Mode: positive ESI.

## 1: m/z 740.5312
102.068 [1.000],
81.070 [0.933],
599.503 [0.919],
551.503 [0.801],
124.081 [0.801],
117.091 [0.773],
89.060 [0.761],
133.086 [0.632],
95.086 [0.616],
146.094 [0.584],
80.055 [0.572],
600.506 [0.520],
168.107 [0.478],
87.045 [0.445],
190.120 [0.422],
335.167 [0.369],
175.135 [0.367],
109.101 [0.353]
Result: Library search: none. No formula scored well. Observed at 5.4 min.

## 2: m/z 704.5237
575.504 [1.000] <C37H67O4+>,
576.507 [0.499],
95.086 [0.322] <C7H11+>,
81.070 [0.295] <C6H9+>,
109.101 [0.169] <C8H13+>,
577.514 [0.140],
83.086 [0.104] <C6H11+>,
169.026 [0.102] <C4H10O5P+>,
85.101 [0.087] <C6H13+>,
123.117 [0.081] <C9H15+>,
89.060 [0.070],
97.101 [0.069] <C7H13+>,
93.070 [0.067] <C7H9+>,
102.068 [0.066],
447.347 [0.063],
133.086 [0.056],
117.091 [0.055] <C6H13O2+>,
124.081 [0.050]
Result: Likely formula C38H71O8P ([M+NH4]+, ion C38H75NO8P+). Likely class: Glycerophospholipids. Observed at 5.4 min.
Ranked candidates for C38H71O8P [M+NH4]+: CCCCCC=CCC=CCCCCCCCC(=O)OC(COC(=O)CCCCCCCCCCCCCCC)COP(=O)(O)OC 30%; CCCCCC=CCC=CCCCCCCCC(=O)OCC(COP(=O)(O)OC)OC(=O)CCCCCCCCCCCCCCC (in silico) 4%; not listed 66%

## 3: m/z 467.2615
467.261 [1.000] <C23H40NaO8+ precursor>,
89.060 [0.348] <C4H9O2+>,
407.241 [0.294] <C21H36NaO6+ (C2H4O2 lost)>,
133.086 [0.226] <C6H13O3+>,
283.174 [0.206] <C12H27O7+>,
305.172 [0.124] <C16H26NaO4+>,
213.112 [0.120] <C11H17O4+>,
367.145 [0.113],
153.091 [0.108] <C9H13O2+>,
167.070 [0.094] <C9H11O3+>,
107.086 [0.088] <C8H11+>,
408.251 [0.074] <C23H36O6+•>,
93.071 [0.069] <C7H9+>,
185.083 [0.068],
95.087 [0.063] <C7H11+>,
280.158 [0.058],
347.226 [0.055],
139.077 [0.052]
Result: Best ion formula, uncertain: C23H40NaO8+. The call may need more than this one scan. Observed at 5.4 min.

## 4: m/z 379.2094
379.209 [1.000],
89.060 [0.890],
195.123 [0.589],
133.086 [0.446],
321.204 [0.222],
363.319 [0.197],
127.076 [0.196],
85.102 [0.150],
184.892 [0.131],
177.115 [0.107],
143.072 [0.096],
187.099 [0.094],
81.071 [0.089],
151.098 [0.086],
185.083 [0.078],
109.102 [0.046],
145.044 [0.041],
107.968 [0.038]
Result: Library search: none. No formula scored well. Observed at 5.4 min.

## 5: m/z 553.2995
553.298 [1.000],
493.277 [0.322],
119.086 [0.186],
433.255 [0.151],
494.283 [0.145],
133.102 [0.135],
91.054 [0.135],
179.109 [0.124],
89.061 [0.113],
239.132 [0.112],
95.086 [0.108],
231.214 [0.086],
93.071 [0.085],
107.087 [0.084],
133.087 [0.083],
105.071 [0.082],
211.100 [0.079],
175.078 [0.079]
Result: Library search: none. No formula scored well. Precursor loses C2H4O2 to 493.277. Observed at 5.4 min.

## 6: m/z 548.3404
231.211 [1.000] <C17H27+>,
488.298 [0.959] <C25H44O9+•>,
234.149 [0.819] <C14H20NO2+>,
119.087 [0.780],
252.160 [0.520] <C14H22NO3+>,
299.149 [0.483] <C15H23O6+>,
105.070 [0.442] <C8H9+>,
91.054 [0.404] <C7H7+>,
95.086 [0.394] <C7H11+>,
188.144 [0.390] <C13H18N+>,
133.101 [0.367] <C10H13+>,
81.071 [0.329] <C6H9+>,
489.302 [0.325],
107.086 [0.320] <C8H11+>,
376.174 [0.317] <C17H28O9+•>,
179.107 [0.309] <C11H15O2+>,
93.070 [0.303] <C7H9+>,
121.103 [0.287]
Result: Best ion formula, uncertain: C27H50NO10+. A better scan would help confirm this. Observed at 5.5 min.

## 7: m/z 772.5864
184.073 [1.000] <C5H15NO4P+>,
631.566 [0.191] <C41H75O4+>,
117.091 [0.133] <C6H13O2+>,
102.068 [0.125],
86.097 [0.107] <C5H12N+>,
124.081 [0.097],
632.571 [0.091],
89.060 [0.084],
95.086 [0.082] <C7H11+>,
157.123 [0.081] <C9H17O2+>,
81.070 [0.080] <C6H9+>,
168.107 [0.070],
133.086 [0.067],
80.055 [0.065],
146.094 [0.064],
99.082 [0.058],
87.044 [0.058] <C4H7O2+>,
447.349 [0.054] <C28H47O4+>
Result: The ion is C43H83NO8P+. Likely class: Glycerophospholipids. A better scan would help confirm this. Observed at 5.5 min.

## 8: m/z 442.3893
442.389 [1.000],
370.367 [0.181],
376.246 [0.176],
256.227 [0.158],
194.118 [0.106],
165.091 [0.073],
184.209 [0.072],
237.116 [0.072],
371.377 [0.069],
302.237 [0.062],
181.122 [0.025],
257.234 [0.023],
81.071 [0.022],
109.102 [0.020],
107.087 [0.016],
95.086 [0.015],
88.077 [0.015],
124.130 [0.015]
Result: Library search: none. No formula scored well. Observed at 5.5 min.

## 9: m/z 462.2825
462.283 [1.000] <C24H41NNaO6+ precursor>,
402.262 [0.217] <C22H37NNaO4+ (C2H4O2 lost)>,
208.133 [0.126] <C12H18NO2+>,
290.135 [0.106] <C14H21NNaO4+>,
226.147 [0.080],
181.122 [0.079] <C11H17O2+>,
190.122 [0.071] <C12H16NO+>,
350.157 [0.063] <C16H25NNaO6+>,
403.265 [0.062],
162.128 [0.050] <C11H16N+>,
213.112 [0.049] <C11H17O4+>,
163.112 [0.039] <C11H15O+>,
291.143 [0.025] <C14H22NNaO4+•>,
230.119 [0.025] <C14H16NO2+>,
342.246 [0.024],
119.087 [0.023],
93.071 [0.023] <C7H9+>,
107.050 [0.022]
Result: Likely formula C24H41NO6 ([M+Na]+, ion C24H41NNaO6+). A better scan would help confirm this. Observed at 5.5 min.

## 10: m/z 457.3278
226.144 [1.000] <C12H20NO3+>,
208.133 [0.751] <C12H18NO2+>,
268.154 [0.516] <C14H22NO4+>,
190.123 [0.454] <C12H16NO+>,
181.122 [0.301] <C11H17O2+>,
163.112 [0.238] <C11H15O+>,
162.128 [0.182] <C11H16N+>,
227.147 [0.172],
107.049 [0.160] <C7H7O+>,
209.136 [0.114],
269.158 [0.085],
180.138 [0.072] <C11H18NO+>,
191.129 [0.065],
121.066 [0.062],
121.101 [0.056] <C9H13+>,
147.117 [0.049] <C11H15+>,
447.345 [0.042],
184.892 [0.039]
Result: Best ion formula, uncertain: C24H45N2O6+. Another ion of the same compound would help confirm this. Observed at 5.5 min.

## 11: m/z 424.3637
89.060 [1.000],
133.086 [0.597],
407.337 [0.232] <C22H47O6+ (NH3 lost)>,
239.149 [0.213] <C10H23O6+>,
365.194 [0.209],
383.218 [0.170],
85.101 [0.164] <C6H13+>,
177.113 [0.123],
408.338 [0.097],
281.141 [0.061],
384.230 [0.058],
90.064 [0.055],
257.252 [0.051],
385.185 [0.049],
134.090 [0.046],
151.097 [0.035]
Result: Likely Laureth-5, CCCCCCCCCCCCOCCOCCOCCOCCOCCO or a close isomer (C22H46O6, [M+NH4]+). Likely class: Organooxygen compounds. Observed at 5.5 min.
Ranked candidates for C22H46O6 [M+NH4]+: Laureth-5, CCCCCCCCCCCCOCCOCCOCCOCCOCCO 79%; not listed 21%

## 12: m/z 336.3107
89.060 [1.000],
151.097 [0.664] <C6H15O4+>,
133.086 [0.288],
85.101 [0.183] <C6H13+>,
319.284 [0.181] <C18H39O4+ (NH3 lost)>,
297.239 [0.071],
107.070 [0.067] <C4H11O3+>,
152.100 [0.058],
95.086 [0.056] <C7H11+>,
90.063 [0.051],
81.070 [0.049] <C6H9+>,
97.101 [0.044] <C7H13+>,
83.086 [0.043] <C6H11+>,
320.286 [0.043],
109.101 [0.036],
184.889 [0.030]
Result: Likely Triethylene Glycol Monododecyl Ether, CCCCCCCCCCCCOCCOCCOCCO or a close isomer (C18H38O4, [M+NH4]+). Likely class: Organooxygen compounds. Observed at 5.5 min.
Ranked candidates for C18H38O4 [M+NH4]+: Triethylene Glycol Monododecyl Ether, CCCCCCCCCCCCOCCOCCOCCO 71%; 2-[2-[2-(10-methylundecoxy)ethoxy]ethoxy]ethanol, CC(C)CCCCCCCCCOCCOCCOCCO 6%; 2-[2-[2-(3-methylundecoxy)ethoxy]ethoxy]ethanol, CCCCCCCCC(C)CCOCCOCCOCCO 5%; 2-[2-[2-(9-methylundecoxy)ethoxy]ethoxy]ethanol, CCC(C)CCCCCCCCOCCOCCOCCO 4%; 2-[2-[2-(5-methylundecoxy)ethoxy]ethoxy]ethanol, CCCCCCC(C)CCCCOCCOCCOCCO 3%; not listed 11%

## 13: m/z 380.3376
89.060 [1.000],
133.086 [0.384],
195.123 [0.351] <C8H19O5+>,
363.311 [0.327] <C20H43O5+ (NH3 lost)>,
85.101 [0.156] <C6H13+>,
177.113 [0.106],
364.321 [0.073],
145.044 [0.056],
151.098 [0.050],
107.071 [0.050] <C4H11O3+>,
111.118 [0.030]
Result: Likely 3,6,9,12-Tetraoxatetracosan-1-ol, CCCCCCCCCCCCOCCOCCOCCOCCO or a close isomer (C20H42O5, [M+NH4]+). Likely class: Organooxygen compounds. Observed at 5.5 min.
Ranked candidates for C20H42O5 [M+NH4]+: 3,6,9,12-Tetraoxatetracosan-1-ol, CCCCCCCCCCCCOCCOCCOCCOCCO 82%; 2-[2-[2-[2-(3-methylundecoxy)ethoxy]ethoxy]ethoxy]ethanol, CCCCCCCCC(C)CCOCCOCCOCCOCCO 6%; not listed 12%

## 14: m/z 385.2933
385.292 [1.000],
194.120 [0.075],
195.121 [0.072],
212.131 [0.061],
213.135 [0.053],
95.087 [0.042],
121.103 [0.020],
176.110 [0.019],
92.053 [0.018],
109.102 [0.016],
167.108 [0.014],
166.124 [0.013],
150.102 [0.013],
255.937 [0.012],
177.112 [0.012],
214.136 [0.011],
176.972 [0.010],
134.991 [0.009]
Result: The ion is C20H42NaO5+. Another ion of the same compound would help confirm this. Observed at 5.5 min.

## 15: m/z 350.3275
151.097 [1.000] <C6H15O4+>,
89.060 [0.866],
85.101 [0.271] <C6H13+>,
133.086 [0.227],
333.300 [0.132] <C19H41O4+ (NH3 lost)>,
152.100 [0.081],
107.070 [0.067] <C4H11O3+>,
90.063 [0.037],
227.202 [0.032],
334.303 [0.032]
Result: [M+NH4]+ of C19H40O4; a weak lead is 2-[2-(2-tridecoxyethoxy)ethoxy]ethanol, CCCCCCCCCCCCCOCCOCCOCCO or something close to it. Likely class: Organooxygen compounds. Observed at 5.5 min.
Ranked candidates for C19H40O4 [M+NH4]+: 2-[2-(2-tridecoxyethoxy)ethoxy]ethanol, CCCCCCCCCCCCCOCCOCCOCCO 56%; 2-[2-[2-(11-methyldodecoxy)ethoxy]ethoxy]ethanol, CC(C)CCCCCCCCCCOCCOCCOCCO 7%; not listed 37%

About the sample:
Source: Zea mays
Instrument: Q-Exactive
Preparation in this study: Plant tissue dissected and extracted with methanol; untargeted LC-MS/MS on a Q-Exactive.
Sample: extract: methanol; treatment: untreated control; material: corn plant tissue
Study: Corn-Bacillus Interaction V
Tags: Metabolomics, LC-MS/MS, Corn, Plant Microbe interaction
